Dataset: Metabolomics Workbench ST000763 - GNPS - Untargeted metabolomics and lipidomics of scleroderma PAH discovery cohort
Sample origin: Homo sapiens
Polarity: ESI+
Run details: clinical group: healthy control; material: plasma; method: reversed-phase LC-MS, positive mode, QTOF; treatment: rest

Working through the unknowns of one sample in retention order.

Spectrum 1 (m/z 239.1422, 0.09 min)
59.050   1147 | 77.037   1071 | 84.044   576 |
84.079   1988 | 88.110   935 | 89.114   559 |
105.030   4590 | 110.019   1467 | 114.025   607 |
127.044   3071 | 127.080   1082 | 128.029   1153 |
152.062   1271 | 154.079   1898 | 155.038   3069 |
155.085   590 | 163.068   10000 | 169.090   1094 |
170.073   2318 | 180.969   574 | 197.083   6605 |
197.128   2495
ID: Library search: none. No formula scored well. Fragments with one fitting formula: 59.050 C3H7O+.

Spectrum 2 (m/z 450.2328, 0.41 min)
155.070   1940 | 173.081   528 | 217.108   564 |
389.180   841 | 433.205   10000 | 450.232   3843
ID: Peaks explained: 433.205 C20H33O10+, 389.180 C18H29O9+, 217.108 C10H17O5+, 173.081 C8H13O4+, 155.070 C8H11O3+. [M+NH4]+ of C20H32O10, probably 1,4,7,14,17,20-hexaoxacyclohexacosane-8,13,21,26-tetrone, O=C1CCCCC(=O)OCCOCCOC(=O)CCCCC(=O)OCCOCCO1. Class: Carboxylic acids and derivatives. Confidence 0.74.
Candidates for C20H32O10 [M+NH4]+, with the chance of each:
- 1,4,7,14,17,20-hexaoxacyclohexacosane-8,13,21,26-tetrone, O=C1CCCCC(=O)OCCOCCOC(=O)CCCCC(=O)OCCOCCO1 (0.74)
- other (0.26)

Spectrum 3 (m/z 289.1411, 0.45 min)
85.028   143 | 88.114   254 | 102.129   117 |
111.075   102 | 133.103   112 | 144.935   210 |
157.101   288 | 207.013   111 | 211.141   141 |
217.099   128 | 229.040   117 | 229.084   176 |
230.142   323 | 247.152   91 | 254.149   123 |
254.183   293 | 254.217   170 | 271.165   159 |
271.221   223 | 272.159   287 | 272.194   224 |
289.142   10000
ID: Ion formula probably C15H22NaO4+.

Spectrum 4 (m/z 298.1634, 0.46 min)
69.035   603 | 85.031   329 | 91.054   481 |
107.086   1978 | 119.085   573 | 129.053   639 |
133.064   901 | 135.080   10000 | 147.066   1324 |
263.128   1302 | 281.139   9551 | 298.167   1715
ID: Fragments: 281.139 C15H21O5+, 135.080 C9H11O+. C15H24NO5+; most likely C15H20O5 as [M+NH4]+. No structure assigned. Confidence 0.82.

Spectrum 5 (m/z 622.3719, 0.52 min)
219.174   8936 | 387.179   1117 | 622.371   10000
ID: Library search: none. Tentative formulas, best first: C30H57NO10P+ 0.34; C37H52NO7+ 0.26.

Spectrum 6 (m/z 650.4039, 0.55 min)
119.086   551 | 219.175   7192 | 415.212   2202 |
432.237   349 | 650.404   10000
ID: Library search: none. Tentative formulas, best first: C39H56NO7+ 0.50. Top candidate: [M+H]+ of C39H55NO7. Fragments with one fitting formula: 119.086 C9H11+.

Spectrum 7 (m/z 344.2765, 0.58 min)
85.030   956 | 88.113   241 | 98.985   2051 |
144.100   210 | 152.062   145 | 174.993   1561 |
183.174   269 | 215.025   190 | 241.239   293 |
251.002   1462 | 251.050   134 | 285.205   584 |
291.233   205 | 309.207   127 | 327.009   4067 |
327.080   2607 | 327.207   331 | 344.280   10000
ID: Peaks explained: 291.233 C19H31O2+, 285.205 C16H29O4+, 183.174 C12H23O+. Ion formula probably C19H38NO4+. Much of the strong signal is not assigned to this ion.

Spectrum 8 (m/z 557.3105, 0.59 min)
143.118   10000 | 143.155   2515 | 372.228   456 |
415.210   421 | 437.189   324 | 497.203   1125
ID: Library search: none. No formula scored well. Fragments with one fitting formula: 143.155 C8H19N2+, 143.118 C7H15N2O+.

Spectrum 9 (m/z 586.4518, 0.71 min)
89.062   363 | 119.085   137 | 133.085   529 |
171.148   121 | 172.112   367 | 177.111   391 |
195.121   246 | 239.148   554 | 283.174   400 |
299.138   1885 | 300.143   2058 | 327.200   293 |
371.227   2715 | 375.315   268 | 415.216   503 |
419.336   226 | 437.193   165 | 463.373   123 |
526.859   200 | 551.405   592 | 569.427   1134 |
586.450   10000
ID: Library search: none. No formula scored well. Precursor loses NH3 to 569.427. Fragments with one fitting formula: 172.112 C12H14N+.

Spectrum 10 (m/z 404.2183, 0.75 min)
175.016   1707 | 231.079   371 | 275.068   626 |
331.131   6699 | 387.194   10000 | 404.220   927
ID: Likely metal adduct ion. Confidence 0.57.

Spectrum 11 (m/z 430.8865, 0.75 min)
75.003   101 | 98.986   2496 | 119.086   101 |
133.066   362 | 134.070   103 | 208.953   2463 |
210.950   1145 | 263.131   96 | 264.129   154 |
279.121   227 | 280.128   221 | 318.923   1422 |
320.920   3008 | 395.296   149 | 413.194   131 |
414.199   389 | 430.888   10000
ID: Likely inorganic or metal-containing ion. Confidence 0.80.

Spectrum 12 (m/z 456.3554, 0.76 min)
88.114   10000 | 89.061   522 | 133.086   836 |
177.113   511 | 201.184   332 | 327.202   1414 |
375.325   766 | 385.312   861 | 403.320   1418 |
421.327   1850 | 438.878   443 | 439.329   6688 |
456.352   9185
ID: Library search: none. No formula scored well. Precursor loses NH3 to 439.329. Fragments with one fitting formula: 89.061 C4H9O2+.

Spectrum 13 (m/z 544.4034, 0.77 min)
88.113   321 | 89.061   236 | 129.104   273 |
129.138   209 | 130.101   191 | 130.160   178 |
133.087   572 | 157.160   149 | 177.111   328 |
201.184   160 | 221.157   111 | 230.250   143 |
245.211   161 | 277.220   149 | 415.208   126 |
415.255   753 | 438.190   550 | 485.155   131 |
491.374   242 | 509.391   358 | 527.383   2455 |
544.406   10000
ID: Ion formula probably C26H58NO10+. The call may need more than this one scan.

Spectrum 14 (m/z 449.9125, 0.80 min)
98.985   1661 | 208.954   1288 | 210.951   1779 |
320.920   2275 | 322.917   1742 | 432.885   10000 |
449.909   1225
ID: Likely inorganic or metal-containing ion. Confidence 0.80.

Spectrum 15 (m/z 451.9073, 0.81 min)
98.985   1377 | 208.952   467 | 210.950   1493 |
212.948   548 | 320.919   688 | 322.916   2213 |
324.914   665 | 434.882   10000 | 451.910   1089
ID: Likely inorganic or metal-containing ion. Confidence 0.80.

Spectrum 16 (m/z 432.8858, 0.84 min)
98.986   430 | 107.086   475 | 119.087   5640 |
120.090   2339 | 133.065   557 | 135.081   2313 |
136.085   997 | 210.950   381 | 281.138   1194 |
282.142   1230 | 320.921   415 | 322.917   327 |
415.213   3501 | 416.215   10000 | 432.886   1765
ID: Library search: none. No formula scored well. Fragments with one fitting formula: 135.081 C9H11O+, 119.087 C9H11+.

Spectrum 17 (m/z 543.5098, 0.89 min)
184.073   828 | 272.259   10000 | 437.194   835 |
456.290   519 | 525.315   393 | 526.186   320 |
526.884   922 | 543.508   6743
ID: Ion formula probably C32H67N2O4+. Confidence 0.70.

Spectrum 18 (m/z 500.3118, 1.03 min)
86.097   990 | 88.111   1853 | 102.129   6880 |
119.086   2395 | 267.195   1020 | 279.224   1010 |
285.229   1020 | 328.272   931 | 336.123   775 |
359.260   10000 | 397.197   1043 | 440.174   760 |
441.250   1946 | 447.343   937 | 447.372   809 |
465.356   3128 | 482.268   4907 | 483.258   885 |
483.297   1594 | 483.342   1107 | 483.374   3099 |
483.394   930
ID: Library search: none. No formula scored well. Fragments with one fitting formula: 119.086 C9H11+, 86.097 C5H12N+.

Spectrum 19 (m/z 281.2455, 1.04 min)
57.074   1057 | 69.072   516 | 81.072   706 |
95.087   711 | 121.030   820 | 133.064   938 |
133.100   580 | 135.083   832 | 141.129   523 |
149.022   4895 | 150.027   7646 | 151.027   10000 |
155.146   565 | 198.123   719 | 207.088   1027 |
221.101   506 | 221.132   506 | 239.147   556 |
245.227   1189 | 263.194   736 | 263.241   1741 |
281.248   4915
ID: Ion formula C18H33O2+; adduct and structure open. A better scan would help confirm this. Much of the strong signal is not assigned to this ion.

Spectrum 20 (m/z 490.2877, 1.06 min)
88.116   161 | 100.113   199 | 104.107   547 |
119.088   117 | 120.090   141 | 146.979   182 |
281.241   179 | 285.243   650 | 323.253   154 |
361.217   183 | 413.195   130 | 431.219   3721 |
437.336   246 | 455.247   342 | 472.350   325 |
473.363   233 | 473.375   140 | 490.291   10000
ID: Tentatively the lipid LPC 14:0 (C22H46NO7P, [M+Na]+). Confidence 0.50.

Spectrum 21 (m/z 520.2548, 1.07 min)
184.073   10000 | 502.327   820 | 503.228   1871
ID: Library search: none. Tentative formulas, best first: C27H38NO9+ 0.70. Top candidate: [M+NH4]+ of C27H34O9. Precursor loses NH3 to 503.228.

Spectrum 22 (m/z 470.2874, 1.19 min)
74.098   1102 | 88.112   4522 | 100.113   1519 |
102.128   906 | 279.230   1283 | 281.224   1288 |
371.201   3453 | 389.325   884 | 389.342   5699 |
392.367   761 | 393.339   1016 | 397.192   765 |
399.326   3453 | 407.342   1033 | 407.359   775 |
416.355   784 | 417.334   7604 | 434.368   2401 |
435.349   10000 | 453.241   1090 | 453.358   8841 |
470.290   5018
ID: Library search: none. No formula scored well. Fragments with one fitting formula: 102.128 C6H16N+, 88.112 C5H14N+.
